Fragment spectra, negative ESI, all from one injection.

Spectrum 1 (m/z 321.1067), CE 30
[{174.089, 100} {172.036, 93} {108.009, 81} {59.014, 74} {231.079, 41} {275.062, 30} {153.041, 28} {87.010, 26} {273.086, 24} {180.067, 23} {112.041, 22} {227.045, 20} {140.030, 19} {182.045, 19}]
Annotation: Formula candidates: C11H21N4O3S2- (score 0.67, explains 100%); C15H17N2O6- (score 0.16, explains 91%). The first would be C11H22N4O3S2 as [M-H]-. Assuming C11H21N4O3S2-: peaks explained: 275.062 C9H15N4O2S2-, 273.086 C10H17N4OS2-, 231.079 C9H15N2O3S-, 227.045 C8H11N4S2-, 180.067 C9H10NO3-, 174.089 C6H12N3O3-, 112.041 C5H6NO2-, 87.010 C3H3O3-, 59.014 C2H3O2-. tR 0.7 min.

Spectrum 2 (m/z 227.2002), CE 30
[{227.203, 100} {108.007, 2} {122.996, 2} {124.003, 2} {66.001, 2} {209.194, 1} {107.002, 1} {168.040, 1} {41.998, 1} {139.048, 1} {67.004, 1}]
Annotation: Tentative composition C14H27O2-. A better scan would help confirm this. tR 0.6 min.

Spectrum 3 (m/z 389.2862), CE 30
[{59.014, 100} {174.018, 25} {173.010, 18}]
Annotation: Tentative composition C21H41O6-. A better scan would help confirm this. The spectrum may be mixed. tR 0.6 min.
Assigned peaks: 59.014: C2H3O2-

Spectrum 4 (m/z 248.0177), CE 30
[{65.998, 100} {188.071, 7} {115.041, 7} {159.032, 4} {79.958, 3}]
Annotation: C9H7NNaO6-; most likely C8H7NO4 as [M-H+HCOONa]-. No structure assigned. This ion alone may not settle the call. tR 0.6 min.
Assigned peaks: 65.998: C3NO- loss of C6H7NaO5

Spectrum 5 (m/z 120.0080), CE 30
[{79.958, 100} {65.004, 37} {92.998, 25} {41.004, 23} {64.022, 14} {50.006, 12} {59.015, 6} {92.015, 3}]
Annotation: Tentative composition C6H2NO2-. Some main peaks are unassigned, so the spectrum may be mixed. tR 0.6 min.

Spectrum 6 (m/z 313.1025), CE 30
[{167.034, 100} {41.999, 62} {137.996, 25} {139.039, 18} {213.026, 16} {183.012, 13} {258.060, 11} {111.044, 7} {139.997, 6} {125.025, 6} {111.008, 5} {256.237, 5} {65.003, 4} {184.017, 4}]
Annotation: Tentative composition C13H17N2O7-. tR 0.6 min.
Assigned peaks: 258.060: C10H12NO7- loss of C3H5N; 167.034: C8H7O4- loss of C5H10N2O3; 139.039: C7H7O3- loss of C6H10N2O4; 125.025: C6H5O3- loss of C7H12N2O4; 111.044: C6H7O2-; 111.008: C5H3O3-; 65.003: C4HO-; 41.999: CNO-

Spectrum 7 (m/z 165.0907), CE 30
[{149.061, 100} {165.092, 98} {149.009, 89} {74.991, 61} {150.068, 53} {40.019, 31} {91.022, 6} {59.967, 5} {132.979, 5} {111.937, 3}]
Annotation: C10H13O2-; most likely C10H14O2 as [M-H]-. No structure assigned. tR 0.6 min.

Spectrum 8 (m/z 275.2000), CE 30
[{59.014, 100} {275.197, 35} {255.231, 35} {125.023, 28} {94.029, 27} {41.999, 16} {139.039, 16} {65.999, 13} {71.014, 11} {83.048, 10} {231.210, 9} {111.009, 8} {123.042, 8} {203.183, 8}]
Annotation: Tentative composition C18H27O2-. A better scan would help confirm this. tR 0.6 min.

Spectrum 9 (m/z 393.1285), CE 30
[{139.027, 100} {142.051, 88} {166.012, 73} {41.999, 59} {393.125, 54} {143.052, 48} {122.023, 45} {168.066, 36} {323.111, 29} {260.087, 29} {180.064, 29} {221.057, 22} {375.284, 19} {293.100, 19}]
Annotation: Formula candidates: C18H21N2O8- (score 0.26, explains 96%). tR 0.7 min.

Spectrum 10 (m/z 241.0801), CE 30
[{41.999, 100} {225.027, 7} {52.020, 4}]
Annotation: Tentative composition C10H13N2O5-. tR 0.6 min.
Assigned peaks: 52.020: C3H2N- loss of C7H11NO5; 41.999: CNO- loss of C9H13NO4

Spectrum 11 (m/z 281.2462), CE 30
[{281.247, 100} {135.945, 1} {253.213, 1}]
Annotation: Tentative composition C18H33O2-. A better scan would help confirm this. tR 0.6 min.

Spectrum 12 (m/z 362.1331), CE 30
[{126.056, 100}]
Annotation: Tentative composition C17H20N3O6-. This ion alone may not settle the call. tR 0.6 min.
Assigned peaks: 126.056: C6H8NO2-

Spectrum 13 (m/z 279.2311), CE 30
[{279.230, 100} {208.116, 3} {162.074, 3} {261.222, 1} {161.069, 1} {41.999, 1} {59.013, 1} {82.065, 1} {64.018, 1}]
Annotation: Ion formula C18H31O2-; adduct and structure open. May be an in-source fragment. tR 0.6 min.

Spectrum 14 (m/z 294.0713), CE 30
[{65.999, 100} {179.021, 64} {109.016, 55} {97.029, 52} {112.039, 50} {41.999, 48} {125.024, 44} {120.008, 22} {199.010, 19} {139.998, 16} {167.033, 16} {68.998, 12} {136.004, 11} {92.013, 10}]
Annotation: Tentative composition C12H12N3O6-. tR 0.6 min.
Assigned peaks: 125.024: C6H5O3- loss of C6H7N3O3; 112.039: C5H6NO2- loss of C7H6N2O4; 97.029: C5H5O2- loss of C7H7N3O4; 68.998: C3HO2-; 65.999: C3NO-; 41.999: CNO-

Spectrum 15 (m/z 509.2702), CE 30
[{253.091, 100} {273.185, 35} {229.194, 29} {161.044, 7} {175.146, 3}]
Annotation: Likely the lipid MGMG 18:5 (C27H42O9, [M-H]-). tR 0.7 min.
Assigned peaks: 273.185: C18H25O2-; 253.091: C9H17O8-; 229.194: C17H25-; 161.044: C6H9O5-

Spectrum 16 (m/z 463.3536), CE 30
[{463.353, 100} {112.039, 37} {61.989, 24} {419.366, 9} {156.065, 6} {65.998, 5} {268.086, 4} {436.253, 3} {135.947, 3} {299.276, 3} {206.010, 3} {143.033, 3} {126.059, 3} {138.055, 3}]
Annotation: Tentative composition C32H47O2-. A better scan would help confirm this. tR 0.6 min.

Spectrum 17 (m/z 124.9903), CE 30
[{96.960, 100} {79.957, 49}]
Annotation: [M-H]- of C2H6O4S, probably Ethyl sulfate, CCOS(=O)(=O)O. tR 0.6 min.
Possible structures for C2H6O4S [M-H]- (probability): 0.80 Ethyl sulfate, CCOS(=O)(=O)O; 0.20 other
Assigned peaks: 96.960: HO4S- hydrogen sulfate

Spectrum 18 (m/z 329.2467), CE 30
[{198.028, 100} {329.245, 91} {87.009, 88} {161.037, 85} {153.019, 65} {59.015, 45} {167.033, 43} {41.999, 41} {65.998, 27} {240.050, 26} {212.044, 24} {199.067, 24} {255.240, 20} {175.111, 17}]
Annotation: Ion formula C22H33O2-; adduct and structure open. A better scan would help confirm this. Some main peaks are unassigned, so the spectrum may be mixed. tR 0.6 min.

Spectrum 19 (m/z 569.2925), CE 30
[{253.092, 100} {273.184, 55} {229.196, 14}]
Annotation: Tentatively the lipid MGMG 18:5 (C27H42O9, [M+CH3COO]-). tR 0.7 min.
Assigned peaks: 273.184: C18H25O2-; 253.092: C9H17O8-; 229.196: C17H25-

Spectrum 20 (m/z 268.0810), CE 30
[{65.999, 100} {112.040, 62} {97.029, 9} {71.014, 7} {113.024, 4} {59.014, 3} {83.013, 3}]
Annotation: Tentative composition C12H14NO6-. This ion alone may not settle the call. tR 0.6 min.
Assigned peaks: 112.040: C5H6NO2- loss of C7H8O4; 97.029: C5H5O2- loss of C7H9NO4; 71.014: C3H3O2- loss of C9H11NO4; 65.999: C3NO-

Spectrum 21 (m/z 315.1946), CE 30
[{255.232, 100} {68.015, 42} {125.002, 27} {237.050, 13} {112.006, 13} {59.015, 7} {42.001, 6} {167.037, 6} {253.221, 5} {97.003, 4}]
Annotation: Ion formula C20H27O3-; adduct and structure open. This ion alone may not settle the call. Some main peaks are unassigned, so the spectrum may be mixed. tR 0.7 min.

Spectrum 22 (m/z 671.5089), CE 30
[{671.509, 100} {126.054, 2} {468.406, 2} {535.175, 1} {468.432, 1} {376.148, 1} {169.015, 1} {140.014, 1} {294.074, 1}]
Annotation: Tentative composition C37H72N2O6P-. A better scan would help confirm this. tR 0.7 min.

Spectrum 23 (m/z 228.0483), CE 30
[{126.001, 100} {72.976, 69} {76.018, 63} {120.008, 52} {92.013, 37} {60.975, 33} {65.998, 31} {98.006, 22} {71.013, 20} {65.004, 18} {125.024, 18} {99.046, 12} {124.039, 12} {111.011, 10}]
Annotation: Tentative composition C9H10NO6-. This ion alone may not settle the call. tR 0.6 min.
Assigned peaks: 125.024: C6H5O3- loss of C3H5NO3; 124.039: C6H6NO2- loss of C3H4O4; 99.046: C5H7O2- loss of C4H3NO4; 71.013: C3H3O2- loss of C6H7NO4; 65.998: C3NO- loss of C6H10O5; 65.004: C4HO- loss of C5H9NO5

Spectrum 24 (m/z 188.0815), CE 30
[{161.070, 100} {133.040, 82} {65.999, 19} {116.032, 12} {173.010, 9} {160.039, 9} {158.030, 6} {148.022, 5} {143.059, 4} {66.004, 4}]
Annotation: Tentative composition C10H10N3O-. tR 0.6 min.
Assigned peaks: 161.070: C9H9N2O- loss of HCN; 133.040: C7H5N2O- loss of C3H5N; 65.999: C3NO- loss of C7H10N2

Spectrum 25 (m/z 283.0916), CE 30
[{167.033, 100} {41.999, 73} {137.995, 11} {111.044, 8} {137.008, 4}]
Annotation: Tentative composition C12H15N2O6-. This ion alone may not settle the call. tR 0.6 min.
Assigned peaks: 167.033: C8H7O4- loss of C4H8N2O2; 137.008: C3H5O6- loss of C9H10N2; 111.044: C6H7O2- loss of C6H8N2O4; 41.999: CNO-

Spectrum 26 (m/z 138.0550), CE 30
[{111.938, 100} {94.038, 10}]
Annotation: Tentative composition C7H8NO2-. Some main peaks are unassigned, so the spectrum may be mixed. tR 0.6 min.

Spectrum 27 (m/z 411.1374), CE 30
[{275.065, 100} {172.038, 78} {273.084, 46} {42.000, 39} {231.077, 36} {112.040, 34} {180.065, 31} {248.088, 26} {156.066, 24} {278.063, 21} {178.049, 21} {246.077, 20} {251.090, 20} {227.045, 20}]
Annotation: Formula candidates: C18H23N2O9- (score 0.13, explains 97%). Losses from the precursor: C6H12O6 to 231.077. tR 0.7 min.

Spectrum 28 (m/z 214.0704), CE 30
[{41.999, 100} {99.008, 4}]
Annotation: Formula candidates: C9H12NO5- (score 0.88, explains 94%). The first would be C9H13NO5 as [M-H]-. Assuming C9H12NO5-: fragment formulas: 99.008 C4H3O3-, 41.999 CNO-. tR 0.6 min.

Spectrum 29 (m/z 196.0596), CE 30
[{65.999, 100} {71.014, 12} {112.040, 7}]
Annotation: Tentative composition C9H10NO4-. This ion alone may not settle the call. tR 0.6 min.
Assigned peaks: 112.040: C5H6NO2- loss of C4H4O2; 71.014: C3H3O2- loss of C6H7NO2; 65.999: C3NO- loss of C6H10O3

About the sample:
Mass spectrometer: ABI Sciex 6600 TripleTOF
Run type: pooled QC
Method: HILIC, negative mode
Run details: chromatography: HILIC; ACQUITY UPLC BEH Amide (100 x 2.1mm,1.7um); sample source: holobiont; material: Holobiont
Study: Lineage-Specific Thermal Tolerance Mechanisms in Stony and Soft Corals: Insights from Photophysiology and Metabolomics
